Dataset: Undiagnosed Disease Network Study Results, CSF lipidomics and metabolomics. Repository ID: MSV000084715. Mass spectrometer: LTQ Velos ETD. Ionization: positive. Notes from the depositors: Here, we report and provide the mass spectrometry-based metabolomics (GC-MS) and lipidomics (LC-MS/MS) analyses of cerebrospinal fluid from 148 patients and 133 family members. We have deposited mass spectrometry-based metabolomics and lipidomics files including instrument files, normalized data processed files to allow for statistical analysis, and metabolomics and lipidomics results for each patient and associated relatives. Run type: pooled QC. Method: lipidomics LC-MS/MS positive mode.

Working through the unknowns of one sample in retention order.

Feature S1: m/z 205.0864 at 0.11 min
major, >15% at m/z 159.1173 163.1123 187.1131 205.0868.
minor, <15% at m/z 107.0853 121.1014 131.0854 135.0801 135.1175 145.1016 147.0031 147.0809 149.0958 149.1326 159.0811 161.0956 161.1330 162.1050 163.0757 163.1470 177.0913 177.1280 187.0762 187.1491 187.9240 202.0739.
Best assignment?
Ion formula probably C12H13O3+. A better scan would help confirm this.

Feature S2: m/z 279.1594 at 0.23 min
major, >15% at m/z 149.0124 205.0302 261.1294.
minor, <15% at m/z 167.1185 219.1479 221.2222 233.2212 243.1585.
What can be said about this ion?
Ion formula C16H23O4+; adduct and structure open. A better scan would help confirm this. Some main peaks are unassigned, so the spectrum may be mixed.

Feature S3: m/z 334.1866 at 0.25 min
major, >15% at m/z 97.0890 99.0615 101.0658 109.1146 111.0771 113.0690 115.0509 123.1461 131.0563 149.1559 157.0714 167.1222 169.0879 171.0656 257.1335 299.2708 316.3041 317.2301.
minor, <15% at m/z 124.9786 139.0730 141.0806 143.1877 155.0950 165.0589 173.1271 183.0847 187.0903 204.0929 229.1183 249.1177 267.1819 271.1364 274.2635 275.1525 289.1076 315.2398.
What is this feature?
Small ions: 171.0656 C8H11O4+, 115.0509 C4H7N2O2+.

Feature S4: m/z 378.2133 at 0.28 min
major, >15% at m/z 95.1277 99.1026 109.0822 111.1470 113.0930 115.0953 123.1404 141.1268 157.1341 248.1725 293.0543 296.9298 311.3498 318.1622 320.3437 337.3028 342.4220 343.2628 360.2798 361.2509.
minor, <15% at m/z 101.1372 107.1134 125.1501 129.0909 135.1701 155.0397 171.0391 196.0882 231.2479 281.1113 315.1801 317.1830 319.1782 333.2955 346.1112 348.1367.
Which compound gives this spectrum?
Small ions: 157.1341 C8H17N2O+, 129.0909 C7H13O2+.

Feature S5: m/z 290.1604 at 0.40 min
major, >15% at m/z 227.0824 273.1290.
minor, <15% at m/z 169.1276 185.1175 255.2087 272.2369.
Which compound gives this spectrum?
Ion formula C13H24NO6+; adduct and structure open. A better scan would help confirm this. Some main peaks are unassigned, so the spectrum may be mixed.

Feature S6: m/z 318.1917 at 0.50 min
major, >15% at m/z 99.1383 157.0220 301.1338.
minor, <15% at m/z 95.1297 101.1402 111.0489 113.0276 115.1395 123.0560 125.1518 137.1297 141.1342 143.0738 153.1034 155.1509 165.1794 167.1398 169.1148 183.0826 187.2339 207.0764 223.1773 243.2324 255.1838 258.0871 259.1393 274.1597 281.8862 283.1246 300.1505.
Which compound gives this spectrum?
Ion formula C15H28NO6+; adduct and structure open. A better scan would help confirm this. Some main peaks are unassigned, so the spectrum may be mixed.

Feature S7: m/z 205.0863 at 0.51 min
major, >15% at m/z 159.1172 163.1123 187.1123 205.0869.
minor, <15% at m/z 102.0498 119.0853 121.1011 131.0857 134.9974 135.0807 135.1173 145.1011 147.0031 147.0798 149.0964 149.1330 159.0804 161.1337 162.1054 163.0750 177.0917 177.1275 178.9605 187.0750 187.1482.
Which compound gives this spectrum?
Ion formula probably C12H13O3+. A better scan would help confirm this.

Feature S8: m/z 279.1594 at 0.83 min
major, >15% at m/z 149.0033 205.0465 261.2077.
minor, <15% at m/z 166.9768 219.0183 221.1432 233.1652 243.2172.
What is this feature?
Ion formula C16H23O4+; adduct and structure open. A better scan would help confirm this. Some main peaks are unassigned, so the spectrum may be mixed.

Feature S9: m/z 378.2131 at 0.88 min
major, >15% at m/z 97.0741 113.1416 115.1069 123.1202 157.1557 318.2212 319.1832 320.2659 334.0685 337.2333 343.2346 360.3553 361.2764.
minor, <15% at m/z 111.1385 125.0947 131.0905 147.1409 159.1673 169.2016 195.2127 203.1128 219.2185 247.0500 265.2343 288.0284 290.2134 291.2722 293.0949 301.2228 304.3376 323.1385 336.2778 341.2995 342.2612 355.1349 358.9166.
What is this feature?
Ion formula C17H32NO8+; adduct and structure open. A better scan would help confirm this. Some main peaks are unassigned, so the spectrum may be mixed.

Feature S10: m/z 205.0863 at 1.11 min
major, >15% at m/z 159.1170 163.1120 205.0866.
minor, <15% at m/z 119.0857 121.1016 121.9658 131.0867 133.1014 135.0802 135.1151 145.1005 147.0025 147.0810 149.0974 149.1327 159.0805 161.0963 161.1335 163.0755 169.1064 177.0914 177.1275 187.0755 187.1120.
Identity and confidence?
Ion formula probably C12H13O3+. A better scan would help confirm this.

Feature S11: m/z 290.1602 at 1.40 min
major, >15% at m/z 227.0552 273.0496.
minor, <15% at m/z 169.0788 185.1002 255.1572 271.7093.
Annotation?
Ion formula C13H24NO6+; adduct and structure open. A better scan would help confirm this. Some main peaks are unassigned, so the spectrum may be mixed.

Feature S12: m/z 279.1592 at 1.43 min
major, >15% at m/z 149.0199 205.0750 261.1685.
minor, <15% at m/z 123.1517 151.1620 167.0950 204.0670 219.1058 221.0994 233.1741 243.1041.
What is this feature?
Ion formula C16H23O4+; adduct and structure open. A better scan would help confirm this. Some main peaks are unassigned, so the spectrum may be mixed.

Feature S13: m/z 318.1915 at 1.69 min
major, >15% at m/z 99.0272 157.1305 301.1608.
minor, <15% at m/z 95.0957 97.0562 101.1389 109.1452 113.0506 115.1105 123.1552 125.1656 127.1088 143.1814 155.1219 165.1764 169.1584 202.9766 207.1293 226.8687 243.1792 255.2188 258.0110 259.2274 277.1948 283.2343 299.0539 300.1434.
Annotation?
Ion formula C15H28NO6+; adduct and structure open. A better scan would help confirm this.

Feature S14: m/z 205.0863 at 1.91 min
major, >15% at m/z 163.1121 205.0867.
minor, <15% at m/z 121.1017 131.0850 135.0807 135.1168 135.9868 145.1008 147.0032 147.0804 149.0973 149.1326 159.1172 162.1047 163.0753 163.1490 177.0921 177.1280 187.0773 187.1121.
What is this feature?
Ion formula probably C12H13O3+. A better scan would help confirm this.

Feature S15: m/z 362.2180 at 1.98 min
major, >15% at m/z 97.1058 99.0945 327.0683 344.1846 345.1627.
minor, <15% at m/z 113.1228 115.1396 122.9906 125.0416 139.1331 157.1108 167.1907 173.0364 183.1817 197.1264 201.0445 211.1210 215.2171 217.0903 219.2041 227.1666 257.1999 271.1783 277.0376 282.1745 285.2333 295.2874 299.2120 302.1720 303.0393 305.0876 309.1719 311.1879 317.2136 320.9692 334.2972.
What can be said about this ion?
Ion formula C17H32NO7+; adduct and structure open. A better scan would help confirm this. Some main peaks are unassigned, so the spectrum may be mixed.
